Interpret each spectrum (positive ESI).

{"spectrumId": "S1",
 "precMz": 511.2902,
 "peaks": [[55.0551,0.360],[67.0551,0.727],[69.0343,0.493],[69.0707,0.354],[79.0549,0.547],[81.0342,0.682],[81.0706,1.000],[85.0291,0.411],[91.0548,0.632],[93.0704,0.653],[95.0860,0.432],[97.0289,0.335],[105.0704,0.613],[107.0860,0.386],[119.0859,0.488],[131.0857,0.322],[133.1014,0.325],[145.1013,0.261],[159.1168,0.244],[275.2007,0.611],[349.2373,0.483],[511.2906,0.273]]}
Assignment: Tentative composition C27H43O9+. Collision energy 27.5.
Annotated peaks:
- 55.0551: C4H7+
- 67.0551: C5H7+
- 69.0343: C4H5O+
- 69.0707: C5H9+
- 79.0549: C6H7+
- 81.0342: C5H5O+
- 81.0706: C6H9+
- 85.0291: C4H5O2+
- 91.0548: C7H7+
- 93.0704: C7H9+
- 95.0860: C7H11+
- 97.0289: C5H5O2+
- 105.0704: C8H9+
- 107.0860: C8H11+
- 119.0859: C9H11+
- 131.0857: C10H11+
- 133.1014: C10H13+
- 145.1013: C11H13+
- 159.1168: C12H15+
- 275.2007: C18H27O2+
- 349.2373: C21H33O4+ (loss of C6H10O5)
- 511.2906: precursor

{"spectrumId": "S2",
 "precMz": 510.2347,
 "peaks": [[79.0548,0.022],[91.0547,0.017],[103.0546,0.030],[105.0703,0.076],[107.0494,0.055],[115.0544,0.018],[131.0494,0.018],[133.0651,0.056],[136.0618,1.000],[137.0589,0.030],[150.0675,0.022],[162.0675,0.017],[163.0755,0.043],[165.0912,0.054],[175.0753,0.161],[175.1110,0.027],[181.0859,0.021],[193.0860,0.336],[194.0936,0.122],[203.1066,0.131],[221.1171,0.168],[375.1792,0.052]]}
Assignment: Low-mass fragments fit 165.0912 C10H13O2+, 136.0618 C5H6N5+, 107.0494 C7H7O+, 105.0703 C8H9+. Ranked ion formulas (unconfirmed): C26H32N5O6+ 0.16. Collision energy 27.5.

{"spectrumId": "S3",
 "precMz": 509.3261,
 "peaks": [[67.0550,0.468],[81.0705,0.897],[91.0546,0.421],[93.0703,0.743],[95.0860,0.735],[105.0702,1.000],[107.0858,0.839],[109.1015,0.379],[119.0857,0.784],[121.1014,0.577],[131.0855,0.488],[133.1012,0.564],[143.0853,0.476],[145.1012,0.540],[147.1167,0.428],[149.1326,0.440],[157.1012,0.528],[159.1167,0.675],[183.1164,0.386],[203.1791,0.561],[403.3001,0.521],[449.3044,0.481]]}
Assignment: Tentative composition C32H45O5+. Collision energy 27.5.
Annotated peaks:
- 67.0550: C5H7+
- 81.0705: C6H9+
- 91.0546: C7H7+
- 93.0703: C7H9+
- 95.0860: C7H11+
- 105.0702: C8H9+
- 107.0858: C8H11+
- 109.1015: C8H13+
- 119.0857: C9H11+
- 121.1014: C9H13+
- 131.0855: C10H11+
- 133.1012: C10H13+
- 143.0853: C11H11+
- 145.1012: C11H13+
- 147.1167: C11H15+
- 149.1326: C11H17+
- 157.1012: C12H13+
- 159.1167: C12H15+
- 183.1164: C14H15+
- 203.1791: C15H23+
- 403.3001: C29H39O+ (loss of C3H6O4)
- 449.3044: C30H41O3+ (loss of C2H4O2)

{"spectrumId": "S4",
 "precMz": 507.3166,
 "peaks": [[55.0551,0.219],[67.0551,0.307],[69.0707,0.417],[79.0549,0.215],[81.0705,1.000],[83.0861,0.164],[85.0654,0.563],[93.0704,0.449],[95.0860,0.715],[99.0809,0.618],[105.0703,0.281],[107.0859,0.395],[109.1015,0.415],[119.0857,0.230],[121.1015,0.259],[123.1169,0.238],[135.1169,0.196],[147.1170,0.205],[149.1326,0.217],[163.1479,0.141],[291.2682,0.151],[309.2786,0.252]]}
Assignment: Low-mass fragments fit 163.1479 C12H19+, 149.1326 C11H17+, 147.1170 C11H15+, 135.1169 C10H15+, 123.1169 C9H15+, 121.1015 C9H13+, 119.0857 C9H11+, 109.1015 C8H13+, 107.0859 C8H11+, 105.0703 C8H9+, 99.0809 C6H11O+, 95.0860 C7H11+, 93.0704 C7H9+. Collision energy 27.5.

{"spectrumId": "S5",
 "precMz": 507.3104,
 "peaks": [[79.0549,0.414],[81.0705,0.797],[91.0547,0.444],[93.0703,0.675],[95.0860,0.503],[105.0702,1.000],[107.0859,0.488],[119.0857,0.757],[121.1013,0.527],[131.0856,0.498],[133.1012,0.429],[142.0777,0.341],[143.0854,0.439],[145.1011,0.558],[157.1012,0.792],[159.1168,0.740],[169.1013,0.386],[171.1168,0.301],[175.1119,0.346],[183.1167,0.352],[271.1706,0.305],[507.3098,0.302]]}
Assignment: Tentative composition C32H43O5+. Collision energy 27.5.
Annotated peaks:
- 79.0549: C6H7+
- 81.0705: C6H9+
- 91.0547: C7H7+
- 93.0703: C7H9+
- 95.0860: C7H11+
- 105.0702: C8H9+
- 107.0859: C8H11+
- 119.0857: C9H11+
- 121.1013: C9H13+
- 131.0856: C10H11+
- 133.1012: C10H13+
- 142.0777: C11H10+•
- 143.0854: C11H11+
- 145.1011: C11H13+
- 157.1012: C12H13+
- 159.1168: C12H15+
- 169.1013: C13H13+
- 171.1168: C13H15+
- 175.1119: C12H15O+
- 183.1167: C14H15+
- 507.3098: precursor

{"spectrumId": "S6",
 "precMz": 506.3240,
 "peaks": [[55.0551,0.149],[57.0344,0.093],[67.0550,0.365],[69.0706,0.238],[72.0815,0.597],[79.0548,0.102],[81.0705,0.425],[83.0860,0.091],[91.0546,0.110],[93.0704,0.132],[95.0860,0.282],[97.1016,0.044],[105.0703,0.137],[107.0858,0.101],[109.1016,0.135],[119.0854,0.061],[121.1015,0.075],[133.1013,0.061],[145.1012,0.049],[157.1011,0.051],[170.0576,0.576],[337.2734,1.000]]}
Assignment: Tentatively CCCCCC=CCC=CCCCCCCCC(=O)OC(CO)COP(=O)(O)OCCN(C)C or a related isomer (C25H48NO7P, [M+H]+). Class: Glycerophospholipids. Collision energy 27.5.
Annotated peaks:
- 55.0551: C4H7+
- 57.0344: C3H5O+
- 67.0550: C5H7+
- 69.0706: C5H9+
- 72.0815: C4H10N+
- 79.0548: C6H7+
- 81.0705: C6H9+
- 83.0860: C6H11+
- 91.0546: C7H7+
- 93.0704: C7H9+
- 95.0860: C7H11+
- 97.1016: C7H13+
- 105.0703: C8H9+
- 107.0858: C8H11+
- 109.1016: C8H13+
- 119.0854: C9H11+
- 121.1015: C9H13+
- 133.1013: C10H13+
- 145.1012: C11H13+
- 157.1011: C12H13+
- 170.0576: C4H13NO4P+
- 337.2734: C21H37O3+ (loss of C4H12NO4P)
Structure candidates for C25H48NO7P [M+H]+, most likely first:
- 0.24 CCCCCC=CCC=CCCCCCCCC(=O)OC(CO)COP(=O)(O)OCCN(C)C
- 0.07 CCCCCC=CCC=CCCCCCCCC(=O)OCC(O)COP(=O)(O)OCCN(C)C (in silico)
- 0.69 none of these

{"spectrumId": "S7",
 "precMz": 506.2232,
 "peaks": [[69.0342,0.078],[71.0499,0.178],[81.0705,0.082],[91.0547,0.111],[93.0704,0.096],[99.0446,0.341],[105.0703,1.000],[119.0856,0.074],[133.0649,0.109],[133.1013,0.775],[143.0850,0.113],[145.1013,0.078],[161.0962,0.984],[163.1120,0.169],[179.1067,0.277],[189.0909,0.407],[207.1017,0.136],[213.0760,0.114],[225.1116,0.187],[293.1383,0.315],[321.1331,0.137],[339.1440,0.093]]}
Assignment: Likely formula C22H32O12 ([M+NH4]+, ion C22H36NO12+). Collision energy 27.5.
Annotated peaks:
- 69.0342: C4H5O+
- 71.0499: C4H7O+
- 81.0705: C6H9+
- 91.0547: C7H7+
- 93.0704: C7H9+
- 99.0446: C5H7O2+
- 105.0703: C8H9+
- 119.0856: C9H11+
- 133.0649: C9H9O+
- 133.1013: C10H13+
- 143.0850: C11H11+
- 145.1013: C11H13+
- 161.0962: C11H13O+
- 163.1120: C11H15O+
- 179.1067: C11H15O2+
- 189.0909: C12H13O2+
- 207.1017: C12H15O3+
- 213.0760: C10H13O5+
- 225.1116: C12H17O4+
- 293.1383: C16H21O5+
- 339.1440: C17H23O7+ (loss of C5H13NO5)

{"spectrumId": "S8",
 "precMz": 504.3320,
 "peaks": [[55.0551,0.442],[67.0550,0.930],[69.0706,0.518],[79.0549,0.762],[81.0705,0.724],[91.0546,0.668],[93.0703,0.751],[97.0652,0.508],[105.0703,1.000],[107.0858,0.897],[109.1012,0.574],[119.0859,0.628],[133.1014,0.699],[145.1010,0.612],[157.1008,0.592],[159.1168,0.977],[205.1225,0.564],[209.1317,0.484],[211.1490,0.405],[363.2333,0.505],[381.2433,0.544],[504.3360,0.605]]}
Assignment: Low-mass fragments fit 159.1168 C12H15+, 145.1010 C11H13+, 133.1014 C10H13+, 119.0859 C9H11+, 109.1012 C8H13+, 107.0858 C8H11+, 105.0703 C8H9+, 97.0652 C6H9O+, 93.0703 C7H9+, 91.0546 C7H7+. Collision energy 27.5.

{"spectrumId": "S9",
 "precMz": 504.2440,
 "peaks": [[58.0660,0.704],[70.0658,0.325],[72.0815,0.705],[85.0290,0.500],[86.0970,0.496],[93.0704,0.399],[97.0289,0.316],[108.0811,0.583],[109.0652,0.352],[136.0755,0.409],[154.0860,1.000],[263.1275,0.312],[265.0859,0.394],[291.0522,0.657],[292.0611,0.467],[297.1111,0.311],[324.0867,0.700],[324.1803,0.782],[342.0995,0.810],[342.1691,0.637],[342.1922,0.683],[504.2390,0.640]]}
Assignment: Losses from the precursor: C6H10O5 to 342.1922, C6H12O6 to 324.1803. Low-mass fragments fit 154.0860 C8H12NO2+, 136.0755 C8H10NO+, 109.0652 C7H9O+, 108.0811 C7H10N+, 97.0289 C5H5O2+, 93.0704 C7H9+, 86.0970 C5H12N+, 85.0290 C4H5O2+. Collision energy 27.5.

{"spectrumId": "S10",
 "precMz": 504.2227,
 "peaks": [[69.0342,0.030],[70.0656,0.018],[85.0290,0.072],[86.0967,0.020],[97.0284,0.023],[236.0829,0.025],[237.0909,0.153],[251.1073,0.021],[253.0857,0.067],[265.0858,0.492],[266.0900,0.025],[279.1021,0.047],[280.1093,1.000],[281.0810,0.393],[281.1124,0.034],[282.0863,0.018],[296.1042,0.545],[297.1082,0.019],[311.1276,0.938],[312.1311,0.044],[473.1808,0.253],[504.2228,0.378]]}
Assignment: Losses from the precursor: CH5N to 473.1808. Ranked ion formulas (unconfirmed): C26H34NO9+ 0.85. If C26H34NO9+: peaks explained: 473.1808 C25H29O9+, 311.1276 C19H19O4+, 281.0810 C17H13O4+, 279.1021 C18H15O3+, 265.0858 C17H13O3+, 253.0857 C16H13O3+, 237.0909 C16H13O2+, 85.0290 C4H5O2+. Collision energy 27.5.

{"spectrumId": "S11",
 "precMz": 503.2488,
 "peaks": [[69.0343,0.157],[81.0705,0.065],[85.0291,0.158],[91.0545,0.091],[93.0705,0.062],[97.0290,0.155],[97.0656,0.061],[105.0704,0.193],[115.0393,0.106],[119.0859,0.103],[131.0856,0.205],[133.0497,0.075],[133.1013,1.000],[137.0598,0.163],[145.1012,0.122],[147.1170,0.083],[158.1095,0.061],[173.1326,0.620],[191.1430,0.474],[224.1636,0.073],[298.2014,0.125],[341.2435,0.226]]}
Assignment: Likely formula C24H38O11 ([M+H]+, ion C24H39O11+). Class: Prenol lipids. Collision energy 27.5.
Annotated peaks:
- 69.0343: C4H5O+
- 81.0705: C6H9+
- 85.0291: C4H5O2+
- 91.0545: C7H7+
- 93.0705: C7H9+
- 97.0290: C5H5O2+
- 97.0656: C6H9O+
- 105.0704: C8H9+
- 115.0393: C5H7O3+
- 119.0859: C9H11+
- 131.0856: C10H11+
- 133.0497: C5H9O4+
- 133.1013: C10H13+
- 137.0598: C8H9O2+
- 145.1012: C11H13+
- 147.1170: C11H15+
- 173.1326: C13H17+
- 191.1430: C13H19O+

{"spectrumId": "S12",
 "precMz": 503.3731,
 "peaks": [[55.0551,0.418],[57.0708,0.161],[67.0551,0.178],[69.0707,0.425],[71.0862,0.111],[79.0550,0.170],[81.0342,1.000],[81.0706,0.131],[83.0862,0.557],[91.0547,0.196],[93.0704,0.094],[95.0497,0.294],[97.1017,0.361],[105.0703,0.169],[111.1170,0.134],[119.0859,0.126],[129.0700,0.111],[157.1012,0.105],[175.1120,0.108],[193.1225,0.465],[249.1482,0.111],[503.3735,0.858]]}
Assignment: Tentative composition C31H51O5+. Collision energy 27.5.
Annotated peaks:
- 55.0551: C4H7+
- 57.0708: C4H9+
- 67.0551: C5H7+
- 69.0707: C5H9+
- 71.0862: C5H11+
- 79.0550: C6H7+
- 81.0342: C5H5O+
- 81.0706: C6H9+
- 83.0862: C6H11+
- 91.0547: C7H7+
- 93.0704: C7H9+
- 95.0497: C6H7O+
- 97.1017: C7H13+
- 105.0703: C8H9+
- 111.1170: C8H15+
- 119.0859: C9H11+
- 129.0700: C10H9+
- 157.1012: C12H13+
- 175.1120: C12H15O+
- 193.1225: C12H17O2+
- 249.1482: C15H21O3+
- 503.3735: precursor

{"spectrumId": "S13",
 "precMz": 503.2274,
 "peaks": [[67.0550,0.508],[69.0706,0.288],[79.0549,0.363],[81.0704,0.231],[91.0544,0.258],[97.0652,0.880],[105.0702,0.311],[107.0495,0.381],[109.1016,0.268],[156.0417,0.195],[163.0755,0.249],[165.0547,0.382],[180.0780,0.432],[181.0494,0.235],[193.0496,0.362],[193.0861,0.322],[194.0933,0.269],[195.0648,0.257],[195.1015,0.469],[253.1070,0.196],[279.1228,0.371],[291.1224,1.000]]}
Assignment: Tentative composition C27H35O9+. Collision energy 27.5.
Annotated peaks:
- 67.0550: C5H7+
- 69.0706: C5H9+
- 79.0549: C6H7+
- 81.0704: C6H9+
- 91.0544: C7H7+
- 97.0652: C6H9O+
- 105.0702: C8H9+
- 107.0495: C7H7O+
- 109.1016: C8H13+
- 156.0417: C7H8O4+•
- 163.0755: C10H11O2+
- 165.0547: C9H9O3+
- 180.0780: C10H12O3+•
- 181.0494: C9H9O4+
- 193.0496: C10H9O4+
- 193.0861: C11H13O3+
- 194.0933: C11H14O3+•
- 195.0648: C10H11O4+
- 195.1015: C11H15O3+
- 253.1070: C13H17O5+
- 279.1228: C15H19O5+
- 291.1224: C16H19O5+

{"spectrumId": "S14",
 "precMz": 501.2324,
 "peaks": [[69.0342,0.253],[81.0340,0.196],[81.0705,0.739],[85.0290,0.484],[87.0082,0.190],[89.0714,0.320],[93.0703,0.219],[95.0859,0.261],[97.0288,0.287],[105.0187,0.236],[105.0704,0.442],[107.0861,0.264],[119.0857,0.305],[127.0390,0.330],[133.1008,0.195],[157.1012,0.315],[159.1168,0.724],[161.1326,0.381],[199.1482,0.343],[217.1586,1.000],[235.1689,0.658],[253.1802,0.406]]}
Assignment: Low-mass fragments fit 161.1326 C12H17+, 159.1168 C12H15+, 157.1012 C12H13+, 133.1008 C10H13+, 127.0390 C6H7O3+, 119.0857 C9H11+, 107.0861 C8H11+, 105.0704 C8H9+, 105.0187 C3H5O4+, 97.0288 C5H5O2+, 95.0859 C7H11+, 93.0703 C7H9+, 89.0714 C3H9N2O+, 87.0082 C3H3O3+, 85.0290 C4H5O2+, 81.0340 C5H5O+. Collision energy 27.5.

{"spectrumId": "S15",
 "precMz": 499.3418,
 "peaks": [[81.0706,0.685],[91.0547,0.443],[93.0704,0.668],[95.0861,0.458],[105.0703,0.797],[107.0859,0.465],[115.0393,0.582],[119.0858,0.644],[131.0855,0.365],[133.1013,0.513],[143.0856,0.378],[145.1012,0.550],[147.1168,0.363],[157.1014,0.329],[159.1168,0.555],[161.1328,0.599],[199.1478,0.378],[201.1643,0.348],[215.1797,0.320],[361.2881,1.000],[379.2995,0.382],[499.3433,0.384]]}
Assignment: Ion formula C31H47O5+; adduct and structure open. Class: Steroids and steroid derivatives. Collision energy 27.5.
Annotated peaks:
- 81.0706: C6H9+
- 91.0547: C7H7+
- 93.0704: C7H9+
- 95.0861: C7H11+
- 105.0703: C8H9+
- 107.0859: C8H11+
- 115.0393: C5H7O3+
- 119.0858: C9H11+
- 131.0855: C10H11+
- 133.1013: C10H13+
- 143.0856: C11H11+
- 145.1012: C11H13+
- 147.1168: C11H15+
- 157.1014: C12H13+
- 159.1168: C12H15+
- 161.1328: C12H17+
- 199.1478: C15H19+
- 201.1643: C15H21+
- 215.1797: C16H23+
- 379.2995: C27H39O+ (loss of C4H8O4)
- 499.3433: precursor
Structure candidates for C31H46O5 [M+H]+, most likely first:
- 0.07 C=C(C)CCC1OC2C=C3C4CCC5CC(OC(C)=O)CCC5(C)C4CC(OC(C)=O)C3(C)C2C1C
- 0.06 CC(=O)OC1CC2=CCC3C4CCC(C(C)C=CC(=O)C(C)C)C4(C)CCC3C2(C)C(OC(C)=O)C1
- 0.04 CC(=O)OCC(C)CCCC(C)=C1C(=O)CC2C3CC=C4CC(OC(C)=O)CCC4(C)C3CCC12C
- 0.83 none of these

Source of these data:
Species named by the depositors: Liriodendron chinense
Mass spectrometer: Q Exactive
Dataset: Reference metabolome of Liriodendron chinense, several tissues, redundant spectra removed
